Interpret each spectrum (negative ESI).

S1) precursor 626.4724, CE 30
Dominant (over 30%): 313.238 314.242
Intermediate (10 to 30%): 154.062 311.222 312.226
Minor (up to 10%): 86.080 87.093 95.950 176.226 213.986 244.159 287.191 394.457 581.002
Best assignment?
Not annotated. RT = 1.4 min

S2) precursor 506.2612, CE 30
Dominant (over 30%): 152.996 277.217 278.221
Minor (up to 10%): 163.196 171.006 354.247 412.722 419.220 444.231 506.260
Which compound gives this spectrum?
The ion is C24H42O9P-. The selected precursor is its M+1 isotope peak. RT = 1.5 min

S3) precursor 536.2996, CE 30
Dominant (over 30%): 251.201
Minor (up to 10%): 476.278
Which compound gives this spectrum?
A weak lead: LPC 16:2, C24H46NO7P, [M+HCOO]-. RT = 1.5 min.
Peak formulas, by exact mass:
- 476.278: C23H43NO7P- loss of C2H4O2
- 251.201: C16H27O2-

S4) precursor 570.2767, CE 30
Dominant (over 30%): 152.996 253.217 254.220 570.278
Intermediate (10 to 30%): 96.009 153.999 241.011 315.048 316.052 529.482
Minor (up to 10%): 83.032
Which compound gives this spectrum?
The ion is C25H46O12P-. The selected precursor is its M+1 isotope peak. RT = 1.5 min

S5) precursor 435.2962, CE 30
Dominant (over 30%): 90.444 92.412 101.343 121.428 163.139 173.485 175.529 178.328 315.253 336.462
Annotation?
Ion formula probably C22H43O8-. A better scan would help confirm this. Much of the strong signal is not assigned to this ion. RT = 1.5 min

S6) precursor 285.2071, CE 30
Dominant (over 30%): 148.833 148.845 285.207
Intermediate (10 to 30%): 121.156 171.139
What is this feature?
Ion formula probably C16H29O4-. A better scan would help confirm this. Much of the strong signal is not assigned to this ion. RT = 1.6 min

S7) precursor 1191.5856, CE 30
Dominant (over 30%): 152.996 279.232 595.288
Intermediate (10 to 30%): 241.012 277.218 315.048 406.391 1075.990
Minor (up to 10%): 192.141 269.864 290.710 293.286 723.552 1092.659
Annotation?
The ion is C54H97O24P2-. This ion alone may not settle the call. RT = 1.7 min.
Peak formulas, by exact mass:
- 293.286: C20H37O-
- 279.232: C18H31O2-
- 277.218: C18H29O2-
- 241.012: C6H10O8P-
- 152.996: C3H6O5P-

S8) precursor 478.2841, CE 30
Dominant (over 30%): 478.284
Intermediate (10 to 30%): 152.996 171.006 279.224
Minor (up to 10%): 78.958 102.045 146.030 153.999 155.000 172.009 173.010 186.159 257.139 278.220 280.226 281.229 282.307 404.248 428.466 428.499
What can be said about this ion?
Ion formula probably C23H43NO7P-. The selected precursor is its M+2 isotope peak. RT = 1.7 min

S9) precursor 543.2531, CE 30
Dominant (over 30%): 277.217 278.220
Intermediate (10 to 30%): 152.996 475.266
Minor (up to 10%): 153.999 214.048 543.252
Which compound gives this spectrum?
Not annotated. RT = 1.8 min

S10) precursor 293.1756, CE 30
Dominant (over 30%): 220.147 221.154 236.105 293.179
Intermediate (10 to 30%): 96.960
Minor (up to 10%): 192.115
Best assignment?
Ranked ion formulas (unconfirmed): C17H25O4-, score 0.89. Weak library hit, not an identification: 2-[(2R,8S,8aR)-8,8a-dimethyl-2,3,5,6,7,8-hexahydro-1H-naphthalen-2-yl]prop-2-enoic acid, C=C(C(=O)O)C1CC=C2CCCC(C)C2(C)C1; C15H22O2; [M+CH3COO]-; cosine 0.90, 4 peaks. RT = 1.9 min

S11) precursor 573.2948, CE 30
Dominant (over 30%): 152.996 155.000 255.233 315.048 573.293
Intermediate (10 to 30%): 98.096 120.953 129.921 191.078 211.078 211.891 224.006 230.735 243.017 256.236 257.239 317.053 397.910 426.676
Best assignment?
The ion is C25H48O12P-. The selected precursor is its M+2 isotope peak. RT = 2.1 min

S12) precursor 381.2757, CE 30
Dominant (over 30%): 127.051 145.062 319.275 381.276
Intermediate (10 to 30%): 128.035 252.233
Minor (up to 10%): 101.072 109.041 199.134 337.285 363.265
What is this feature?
A weak lead: FA 16:1 amide of glutamine, C21H38N2O4, [M-H]-. RT = 2.2 min.
Peak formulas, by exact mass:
- 381.276: C21H37N2O4- precursor
- 363.265: C21H35N2O3- loss of H2O
- 337.285: C20H37N2O2- loss of CO2
- 319.275: C20H35N2O- loss of CH2O3
- 252.233: C16H30NO- loss of C5H7NO3
- 145.062: C5H9N2O3-
- 128.035: C5H6NO3-
- 127.051: C5H7N2O2-
- 109.041: C5H5N2O-
- 101.072: C4H9N2O-

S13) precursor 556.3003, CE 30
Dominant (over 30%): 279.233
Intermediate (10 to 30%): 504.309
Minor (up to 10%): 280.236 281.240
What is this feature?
Ion formula probably C26H50ClNO7P-. The selected precursor is its M+2 isotope peak. RT = 2.3 min

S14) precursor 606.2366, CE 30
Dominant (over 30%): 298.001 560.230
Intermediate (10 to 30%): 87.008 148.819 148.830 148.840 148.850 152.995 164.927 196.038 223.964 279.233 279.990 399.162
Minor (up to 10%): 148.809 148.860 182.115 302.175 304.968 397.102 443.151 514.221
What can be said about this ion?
Precursor loses CH2O2 to 560.230. RT = 2.4 min

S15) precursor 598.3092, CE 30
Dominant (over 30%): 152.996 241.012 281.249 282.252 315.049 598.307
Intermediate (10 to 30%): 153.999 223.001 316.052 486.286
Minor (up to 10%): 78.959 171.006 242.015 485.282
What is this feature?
The ion is C27H50O12P-. The selected precursor is its M+1 isotope peak. RT = 2.4 min

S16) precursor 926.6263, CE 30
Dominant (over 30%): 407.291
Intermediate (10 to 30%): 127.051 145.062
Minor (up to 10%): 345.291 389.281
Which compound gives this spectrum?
Unknown. RT = 2.5 min

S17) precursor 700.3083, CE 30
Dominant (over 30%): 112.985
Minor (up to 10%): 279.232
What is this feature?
Unknown. RT = 2.6 min

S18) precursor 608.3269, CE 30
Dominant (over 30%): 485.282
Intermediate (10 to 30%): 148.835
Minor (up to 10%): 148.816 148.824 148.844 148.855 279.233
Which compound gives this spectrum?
Ranked ion formulas (unconfirmed): C28H50NO13-, score 0.09. RT = 2.7 min

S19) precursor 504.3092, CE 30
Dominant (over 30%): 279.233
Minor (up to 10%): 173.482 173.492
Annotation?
The ion is C25H47NO7P-. This ion alone may not settle the call. RT = 2.8 min.
Peak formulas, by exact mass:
- 279.233: C18H31O2-

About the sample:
Organism or sample type: Helicoverpa armigera
MS platform: Thermo Fusion Tribrid Orbitrap
Study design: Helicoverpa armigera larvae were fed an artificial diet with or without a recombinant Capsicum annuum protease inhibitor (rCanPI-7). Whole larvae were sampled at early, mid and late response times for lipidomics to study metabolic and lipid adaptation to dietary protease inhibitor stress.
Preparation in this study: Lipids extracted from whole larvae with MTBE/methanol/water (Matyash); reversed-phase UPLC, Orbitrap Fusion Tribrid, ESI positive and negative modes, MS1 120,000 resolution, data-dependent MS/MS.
Time: early response (0.5-6 h)
Method: negative mode
Medium: artificial diet
Material: whole larvae
Treatment: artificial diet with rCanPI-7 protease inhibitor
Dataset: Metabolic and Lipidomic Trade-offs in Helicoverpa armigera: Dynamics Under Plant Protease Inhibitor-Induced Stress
